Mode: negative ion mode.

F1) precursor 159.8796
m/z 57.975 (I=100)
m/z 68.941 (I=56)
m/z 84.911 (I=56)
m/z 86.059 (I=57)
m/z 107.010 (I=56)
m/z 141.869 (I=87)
Reads as inorganic or metal-containing ion. Confidence 0.65. It comes off at 25.8 min. Energy setting: 53.

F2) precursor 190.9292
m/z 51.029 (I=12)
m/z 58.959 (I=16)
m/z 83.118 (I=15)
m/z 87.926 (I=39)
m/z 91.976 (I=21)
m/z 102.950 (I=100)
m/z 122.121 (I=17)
Reads as inorganic or metal-containing ion. Confidence 0.80. It comes off at 25.2 min. Energy setting: 53.

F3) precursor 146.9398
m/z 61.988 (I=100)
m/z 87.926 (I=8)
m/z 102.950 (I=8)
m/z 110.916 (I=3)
Reads as inorganic or metal-containing ion. This scan alone may not settle the call. Confidence 0.78. The spectrum may be mixed. It comes off at 25.1 min. Energy setting: 53.

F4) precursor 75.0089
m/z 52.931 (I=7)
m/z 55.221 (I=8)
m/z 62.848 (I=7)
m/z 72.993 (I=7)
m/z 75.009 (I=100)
Ion C2H3O3-, likely [M-H]- of C2H4O3; structure open. It comes off at 25.0 min. Energy setting: 53.

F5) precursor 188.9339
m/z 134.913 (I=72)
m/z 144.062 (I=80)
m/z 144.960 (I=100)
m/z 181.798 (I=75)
Reads as inorganic or metal-containing ion. Confidence 0.65. The spectrum may be mixed. It comes off at 24.9 min. Energy setting: 53.

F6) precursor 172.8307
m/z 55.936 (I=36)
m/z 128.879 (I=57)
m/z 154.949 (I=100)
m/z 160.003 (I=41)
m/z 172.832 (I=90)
Reads as inorganic or metal-containing ion. Confidence 0.65. It comes off at 25.9 min. Energy setting: 53.

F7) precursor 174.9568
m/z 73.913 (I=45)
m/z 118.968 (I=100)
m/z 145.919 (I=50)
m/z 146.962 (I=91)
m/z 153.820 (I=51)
Reads as inorganic or metal-containing ion. Confidence 0.65. It comes off at 25.7 min. Energy setting: 53.

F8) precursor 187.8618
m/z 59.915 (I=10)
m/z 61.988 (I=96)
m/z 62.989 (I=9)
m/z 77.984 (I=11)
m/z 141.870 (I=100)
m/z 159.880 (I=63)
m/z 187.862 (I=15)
Reads as inorganic or metal-containing ion. Confidence 0.80. It comes off at 25.8 min. Energy setting: 53.

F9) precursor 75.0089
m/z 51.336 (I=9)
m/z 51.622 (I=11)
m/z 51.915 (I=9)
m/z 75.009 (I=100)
Composition C2H3O3-; not identified further. This scan alone may not settle the call. It comes off at 25.8 min. Energy setting: 53.

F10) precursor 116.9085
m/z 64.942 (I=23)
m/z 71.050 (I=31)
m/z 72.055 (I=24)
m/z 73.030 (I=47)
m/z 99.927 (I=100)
Unknown. The spectrum may be mixed. It comes off at 25.7 min. Energy setting: 53.

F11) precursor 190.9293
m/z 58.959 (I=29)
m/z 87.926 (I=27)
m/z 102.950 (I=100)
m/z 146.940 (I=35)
Reads as inorganic or metal-containing ion. Confidence 0.80. It comes off at 25.6 min. Energy setting: 53.

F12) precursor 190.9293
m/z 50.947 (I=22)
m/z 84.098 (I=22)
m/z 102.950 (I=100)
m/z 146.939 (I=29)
Reads as inorganic or metal-containing ion. Confidence 0.65. It comes off at 26.0 min. Energy setting: 53.

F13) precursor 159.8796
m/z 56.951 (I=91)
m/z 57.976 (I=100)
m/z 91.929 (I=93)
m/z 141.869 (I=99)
Reads as inorganic or metal-containing ion. Confidence 0.65. It comes off at 25.0 min. Energy setting: 53.

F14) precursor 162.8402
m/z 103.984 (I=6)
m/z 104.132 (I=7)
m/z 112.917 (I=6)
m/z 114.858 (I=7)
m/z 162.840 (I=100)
Reads as inorganic or metal-containing ion. Confidence 0.65. It comes off at 25.6 min. Energy setting: 53.

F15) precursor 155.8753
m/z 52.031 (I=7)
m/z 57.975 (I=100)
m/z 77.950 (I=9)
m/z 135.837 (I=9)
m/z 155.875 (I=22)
Reads as inorganic or metal-containing ion. This scan alone may not settle the call. Confidence 0.78. It comes off at 24.9 min. Energy setting: 53.

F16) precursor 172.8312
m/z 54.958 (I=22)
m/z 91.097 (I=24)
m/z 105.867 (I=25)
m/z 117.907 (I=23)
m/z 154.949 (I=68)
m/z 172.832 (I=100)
Reads as inorganic or metal-containing ion. Confidence 0.65. It comes off at 25.4 min. Energy setting: 53.

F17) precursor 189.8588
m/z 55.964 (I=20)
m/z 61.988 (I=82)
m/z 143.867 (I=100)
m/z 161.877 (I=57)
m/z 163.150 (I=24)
Reads as inorganic or metal-containing ion. This scan alone may not settle the call. Confidence 0.78. It comes off at 25.2 min. Energy setting: 53.

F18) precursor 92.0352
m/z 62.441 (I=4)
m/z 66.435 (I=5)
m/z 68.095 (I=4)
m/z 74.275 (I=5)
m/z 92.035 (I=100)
Best ion formula, uncertain: C2H6NO3-. This scan alone may not settle the call. It comes off at 25.3 min. Energy setting: 53.

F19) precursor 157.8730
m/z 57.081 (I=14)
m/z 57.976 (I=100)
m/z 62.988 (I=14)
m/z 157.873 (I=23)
Reads as inorganic or metal-containing ion. Confidence 0.80. It comes off at 25.7 min. Energy setting: 53.

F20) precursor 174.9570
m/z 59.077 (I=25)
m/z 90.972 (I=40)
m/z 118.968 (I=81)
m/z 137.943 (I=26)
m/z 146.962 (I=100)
Reads as inorganic or metal-containing ion. Confidence 0.65. It comes off at 24.9 min. Energy setting: 53.

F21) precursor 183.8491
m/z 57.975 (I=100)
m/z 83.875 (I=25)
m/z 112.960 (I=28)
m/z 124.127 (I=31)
Reads as inorganic or metal-containing ion. Confidence 0.65. It comes off at 25.8 min. Energy setting: 53.

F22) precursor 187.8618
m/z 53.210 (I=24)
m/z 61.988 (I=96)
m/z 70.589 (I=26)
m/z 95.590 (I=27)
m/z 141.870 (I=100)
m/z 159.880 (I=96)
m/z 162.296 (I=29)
Reads as inorganic or metal-containing ion. Confidence 0.80. It comes off at 25.0 min. Energy setting: 53.

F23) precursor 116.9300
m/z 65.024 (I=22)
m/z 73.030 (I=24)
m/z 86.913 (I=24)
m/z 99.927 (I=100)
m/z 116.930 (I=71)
Reads as inorganic or metal-containing ion. Confidence 0.65. The spectrum may be mixed. It comes off at 25.6 min. Energy setting: 53.

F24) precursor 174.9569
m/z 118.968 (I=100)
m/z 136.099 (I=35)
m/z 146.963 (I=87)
Reads as inorganic or metal-containing ion. This scan alone may not settle the call. Confidence 0.78. It comes off at 25.3 min. Energy setting: 53.

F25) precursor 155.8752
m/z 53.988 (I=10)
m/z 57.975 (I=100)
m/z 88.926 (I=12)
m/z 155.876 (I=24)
Reads as inorganic or metal-containing ion. This scan alone may not settle the call. Confidence 0.78. It comes off at 25.3 min. Energy setting: 53.

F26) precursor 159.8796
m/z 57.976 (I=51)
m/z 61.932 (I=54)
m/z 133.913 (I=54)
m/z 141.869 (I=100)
Reads as inorganic or metal-containing ion. Confidence 0.65. It comes off at 25.4 min. Energy setting: 53.

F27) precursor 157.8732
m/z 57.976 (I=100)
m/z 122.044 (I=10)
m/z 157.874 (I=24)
Reads as inorganic or metal-containing ion. This scan alone may not settle the call. Confidence 0.78. It comes off at 25.3 min. Energy setting: 53.

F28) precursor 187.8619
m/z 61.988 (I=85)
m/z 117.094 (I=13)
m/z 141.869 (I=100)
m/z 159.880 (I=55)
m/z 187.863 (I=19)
Reads as inorganic or metal-containing ion. This scan alone may not settle the call. Confidence 0.78. It comes off at 25.4 min. Energy setting: 53.

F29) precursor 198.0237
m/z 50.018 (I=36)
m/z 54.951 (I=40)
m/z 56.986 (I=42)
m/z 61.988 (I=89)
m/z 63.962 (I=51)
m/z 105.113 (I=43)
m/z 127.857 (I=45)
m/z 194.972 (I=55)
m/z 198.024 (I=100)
Reads as inorganic or metal-containing ion. Confidence 0.65. The spectrum may be mixed. It comes off at 25.3 min. Energy setting: 53.

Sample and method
Organism: Rattus norvegicus
Instrument: Thermo Q Exactive Orbitrap
Time: 3 weeks treatment
Treatment: fluoxetine
Health: control (group housed)
Material: serum
Dose: 15 mg/kg/day
Sample: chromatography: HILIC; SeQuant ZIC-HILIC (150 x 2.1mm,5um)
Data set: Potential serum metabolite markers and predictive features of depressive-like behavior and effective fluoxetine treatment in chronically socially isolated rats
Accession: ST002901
